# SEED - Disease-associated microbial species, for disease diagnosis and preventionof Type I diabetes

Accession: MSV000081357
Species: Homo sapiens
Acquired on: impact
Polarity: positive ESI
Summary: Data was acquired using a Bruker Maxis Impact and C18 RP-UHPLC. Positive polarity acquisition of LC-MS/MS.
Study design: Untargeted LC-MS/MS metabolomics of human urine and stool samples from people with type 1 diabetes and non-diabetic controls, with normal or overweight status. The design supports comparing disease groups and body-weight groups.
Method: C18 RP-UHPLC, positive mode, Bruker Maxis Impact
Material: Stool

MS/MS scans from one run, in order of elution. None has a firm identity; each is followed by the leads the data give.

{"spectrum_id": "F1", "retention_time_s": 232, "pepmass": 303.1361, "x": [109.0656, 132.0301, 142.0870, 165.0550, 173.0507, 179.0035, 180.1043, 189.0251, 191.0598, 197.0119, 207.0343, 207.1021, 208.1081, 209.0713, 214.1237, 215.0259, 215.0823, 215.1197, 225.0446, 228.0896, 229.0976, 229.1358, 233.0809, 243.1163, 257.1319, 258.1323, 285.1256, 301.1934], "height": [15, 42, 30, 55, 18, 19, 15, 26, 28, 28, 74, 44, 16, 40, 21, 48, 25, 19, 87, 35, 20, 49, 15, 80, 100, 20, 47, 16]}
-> Composition C16H19N2O4+; not identified further. A better scan would help confirm this.

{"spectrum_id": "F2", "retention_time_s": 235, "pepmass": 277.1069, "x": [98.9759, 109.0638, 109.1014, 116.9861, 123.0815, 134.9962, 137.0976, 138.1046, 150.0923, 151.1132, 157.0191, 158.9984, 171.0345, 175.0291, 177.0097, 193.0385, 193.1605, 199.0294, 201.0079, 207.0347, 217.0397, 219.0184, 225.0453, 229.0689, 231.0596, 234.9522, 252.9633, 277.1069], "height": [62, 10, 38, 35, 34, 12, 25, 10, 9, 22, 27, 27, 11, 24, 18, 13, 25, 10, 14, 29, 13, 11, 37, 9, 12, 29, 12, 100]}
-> Reads as inorganic or metal-containing ion. A better scan would help confirm this.

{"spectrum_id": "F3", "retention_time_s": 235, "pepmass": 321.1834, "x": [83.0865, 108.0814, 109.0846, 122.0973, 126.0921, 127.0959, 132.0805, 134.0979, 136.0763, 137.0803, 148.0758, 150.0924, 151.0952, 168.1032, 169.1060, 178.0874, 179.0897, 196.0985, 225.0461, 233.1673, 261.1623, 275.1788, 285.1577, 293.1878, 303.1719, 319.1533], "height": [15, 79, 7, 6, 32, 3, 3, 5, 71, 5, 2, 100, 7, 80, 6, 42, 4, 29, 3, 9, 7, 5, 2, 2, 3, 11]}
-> Likely formula C17H24N2O4 ([M+H]+, ion C17H25N2O4+). A better scan would help confirm this.
Peaks:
83.0865 = C6H11+
108.0814 = C7H10N+
122.0973 = C8H12N+ loss of C9H13NO4
126.0921 = C7H12NO+ loss of C10H13NO3
136.0763 = C8H10NO+ loss of C9H15NO3
150.0924 = C9H12NO+ loss of C8H13NO3
168.1032 = C9H14NO2+ loss of C8H11NO2
178.0874 = C10H12NO2+ loss of C7H13NO2
